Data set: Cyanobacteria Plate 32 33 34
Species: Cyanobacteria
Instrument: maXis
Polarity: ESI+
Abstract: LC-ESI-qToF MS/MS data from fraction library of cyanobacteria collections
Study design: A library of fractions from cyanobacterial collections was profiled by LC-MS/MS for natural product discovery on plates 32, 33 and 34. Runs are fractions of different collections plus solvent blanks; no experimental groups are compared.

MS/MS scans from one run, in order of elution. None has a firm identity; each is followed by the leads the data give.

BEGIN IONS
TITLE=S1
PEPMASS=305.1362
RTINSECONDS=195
105.071 10 C8H9+
111.046 8
117.072 10
119.086 11 C9H11+
131.084 7 C10H11+
133.066 9
133.101 10
135.078 7 C7H12NaO+
145.101 23
157.099 13
159.080 7 C11H11O+
169.099 8
171.083 8
189.095 9
197.097 8
205.121 8 C11H18NaO2+
245.117 11 C15H17O3+ (loss of H5NaO2)
245.152 10
247.134 28
271.171 10
289.179 10
305.136 100 C15H22NaO5+ (precursor)
END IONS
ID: The ion is C15H22NaO5+.

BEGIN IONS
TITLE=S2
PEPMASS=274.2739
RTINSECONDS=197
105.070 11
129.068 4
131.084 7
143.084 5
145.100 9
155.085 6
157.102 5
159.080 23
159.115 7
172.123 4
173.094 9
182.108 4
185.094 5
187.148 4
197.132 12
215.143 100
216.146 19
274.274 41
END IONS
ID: The ion is C16H36NO2+. This scan alone may not settle the call. Some main peaks are unassigned, so the spectrum may be mixed.

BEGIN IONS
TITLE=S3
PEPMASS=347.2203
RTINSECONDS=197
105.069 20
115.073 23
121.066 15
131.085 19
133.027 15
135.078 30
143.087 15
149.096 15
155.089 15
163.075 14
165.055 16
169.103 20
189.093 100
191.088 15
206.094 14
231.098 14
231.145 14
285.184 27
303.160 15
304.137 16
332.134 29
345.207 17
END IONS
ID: Best ion formula, uncertain: C21H31O4+. This scan alone may not settle the call.

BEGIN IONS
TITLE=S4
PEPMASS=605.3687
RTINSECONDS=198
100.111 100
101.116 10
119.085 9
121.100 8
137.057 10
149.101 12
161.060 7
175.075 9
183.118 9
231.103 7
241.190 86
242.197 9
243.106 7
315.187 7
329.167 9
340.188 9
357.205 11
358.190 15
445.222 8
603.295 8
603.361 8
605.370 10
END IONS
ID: Low-mass fragments fit 100.111 C6H14N+.

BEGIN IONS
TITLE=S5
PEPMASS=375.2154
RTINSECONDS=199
105.069 17
109.101 100 C8H13+
119.087 17
121.064 15 C8H9O+
129.068 18
131.085 60 C10H11+
132.084 15
133.101 28
137.096 16 C9H13O+
149.095 20 C10H13O+
155.106 17 C9H15O2+
157.100 16
159.080 78 C11H11O+
161.097 28 C11H13O+
175.113 13
177.090 77 C11H13O2+
187.073 19
201.091 28 C13H13O2+
205.086 46 C12H13O3+
357.206 17 C22H29O4+ (loss of H2O)
373.199 21
375.214 75 C22H31O5+ (precursor)
END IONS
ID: Ion C22H31O5+, likely [M+H]+ of C22H30O5; structure open.

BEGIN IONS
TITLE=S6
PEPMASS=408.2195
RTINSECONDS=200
119.084 13
152.053 36 C8H10NS+
154.069 22 C8H12NS+
159.080 13 C11H11O+
180.046 14
180.086 13
188.051 12
194.060 22 C13H8NO+
208.078 31 C11H14NOS+
209.079 13
213.097 11
248.114 14
268.098 12 C13H18NO3S+
322.161 18 C21H24NS+ (loss of CH10O4)
340.171 42 C21H26NOS+ (loss of CH8O3)
358.183 35 C21H28NO2S+ (loss of CH6O2)
359.187 12
372.195 29
390.210 100 C22H32NO3S+ (loss of H2O)
391.215 41
406.277 27
408.218 89 C22H34NO4S+ (precursor)
END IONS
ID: Best ion formula, uncertain: C22H34NO4S+. This scan alone may not settle the call.

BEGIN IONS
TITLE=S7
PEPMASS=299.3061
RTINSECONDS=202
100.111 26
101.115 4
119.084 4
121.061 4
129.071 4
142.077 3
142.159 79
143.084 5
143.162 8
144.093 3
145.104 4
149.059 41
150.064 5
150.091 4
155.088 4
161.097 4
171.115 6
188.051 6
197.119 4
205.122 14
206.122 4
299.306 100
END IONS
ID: Low-mass fragments fit 142.159 C9H20N+, 100.111 C6H14N+.

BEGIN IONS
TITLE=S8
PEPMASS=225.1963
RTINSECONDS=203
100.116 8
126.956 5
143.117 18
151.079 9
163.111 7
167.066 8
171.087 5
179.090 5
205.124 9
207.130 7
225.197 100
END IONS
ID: [M+H]+ of C13H24N2O; best candidate, uncertain: Dicyclohexylurea, O=C(NC1CCCCC1)NC1CCCCC1.

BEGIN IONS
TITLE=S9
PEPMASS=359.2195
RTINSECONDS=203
105.070 12 C8H9+
109.102 100 C8H13+
110.105 8
127.111 7 C8H15O+
128.062 6
133.101 16
137.096 4 C9H13O+
143.085 12 C11H11+
146.072 8
161.096 26 C11H13O+
174.068 6
189.092 58 C12H13O2+
190.094 6
341.211 17 C22H29O3+ (loss of H2O)
359.223 47 C22H31O4+ (precursor)
END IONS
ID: Ion C22H31O4+, likely [M+H]+ of C22H30O4; structure open.
Structure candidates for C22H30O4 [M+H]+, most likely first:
CC(C=CC=C(C)C(=O)CC12OC1(C)CC(O)CC2(C)C)=CC=CC=O (in silico) (0.11)
not listed (0.89)

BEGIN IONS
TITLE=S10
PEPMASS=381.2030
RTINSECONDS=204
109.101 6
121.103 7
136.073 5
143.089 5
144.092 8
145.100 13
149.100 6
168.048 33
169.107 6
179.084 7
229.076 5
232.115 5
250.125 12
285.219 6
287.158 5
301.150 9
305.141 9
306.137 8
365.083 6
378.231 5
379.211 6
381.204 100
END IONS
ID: The ion is C22H30NaO4+. This ion alone may not settle the call.

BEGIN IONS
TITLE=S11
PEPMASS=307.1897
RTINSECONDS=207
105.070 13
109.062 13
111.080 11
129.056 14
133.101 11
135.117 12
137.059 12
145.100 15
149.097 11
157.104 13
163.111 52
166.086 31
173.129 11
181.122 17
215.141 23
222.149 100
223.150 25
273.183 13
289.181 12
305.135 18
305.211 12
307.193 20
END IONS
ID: Best ion formula, uncertain: C18H27O4+. Some main peaks are unassigned, so the spectrum may be mixed.

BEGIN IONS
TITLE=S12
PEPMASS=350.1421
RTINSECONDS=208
105.069 6 C8H9+
119.086 8 C9H11+
129.069 11 C10H9+
147.079 8 C10H11O+
147.113 6
152.052 16 C8H10NS+
153.061 11 C8H11NS+•
166.069 6 C9H12NS+
171.116 6 C13H15+
182.062 9 C9H12NOS+
184.041 14
188.053 27 C11H10NS+
189.053 7
192.083 14 C11H14NS+
205.077 8
286.128 7
304.131 7
314.122 10 C18H20NO2S+ (loss of 2 H2O)
316.135 10
332.130 39 C18H22NO3S+ (loss of H2O)
348.199 30
350.141 100 C18H24NO4S+ (precursor)
END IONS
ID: Best ion formula, uncertain: C18H24NO4S+.
Structure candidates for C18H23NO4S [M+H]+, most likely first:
Estrone sulfamate, CC12CCC3c4ccc(OS(N)(=O)=O)cc4CCC3C1CCC2=O (0.18)
CC12CCC3C(=CCc4cc(OS(N)(=O)=O)ccc43)C1CCC2O (0.04)
not listed (0.78)

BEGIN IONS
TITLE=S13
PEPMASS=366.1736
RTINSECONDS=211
107.050 12 C7H7O+
117.069 4 C9H9+
135.080 6 C9H11O+
145.064 4 C10H9O+
152.052 17 C8H10NS+
153.060 9
154.068 39 C8H12NS+
155.071 4
270.131 6 C17H20NS+ (loss of C2H8O4)
298.125 20 C18H20NOS+ (loss of CH8O3)
316.135 12 C18H22NO2S+ (loss of CH6O2)
348.162 100 C19H26NO3S+ (loss of H2O)
349.166 18
350.160 4
366.173 65 C19H28NO4S+ (precursor)
END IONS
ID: Best ion formula, uncertain: C19H28NO4S+.

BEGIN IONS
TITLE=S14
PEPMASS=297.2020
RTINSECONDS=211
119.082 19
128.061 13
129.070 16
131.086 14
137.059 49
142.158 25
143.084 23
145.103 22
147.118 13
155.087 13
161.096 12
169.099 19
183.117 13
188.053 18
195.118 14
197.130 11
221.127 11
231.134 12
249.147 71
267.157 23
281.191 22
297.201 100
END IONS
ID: Not annotated.

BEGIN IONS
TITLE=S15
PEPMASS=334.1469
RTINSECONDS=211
107.048 14
117.071 7 C9H9+
119.050 8 C8H7O+
131.087 9
152.051 12
153.058 18 C5H13O3S+
154.068 34 C8H12NS+
157.100 7
159.117 9 C12H15+
188.055 12
215.143 11 C15H19O+
217.079 7
263.199 9
283.205 9
298.125 20 C18H20NOS+ (loss of 2 H2O)
299.132 10 C18H21NOS+•
299.195 7
301.216 9
315.198 7
316.134 14 C18H22NO2S+ (loss of H2O)
319.223 7
334.147 100 C18H24NO3S+ (precursor)
END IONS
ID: Ion C18H24NO3S+, likely [M+H]+ of C18H23NO3S; structure open.
Structure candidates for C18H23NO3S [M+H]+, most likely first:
ciglitazone, CC1(COc2ccc(CC3SC(=O)N=C3O)cc2)CCCCC1 (0.34)
not listed (0.66)
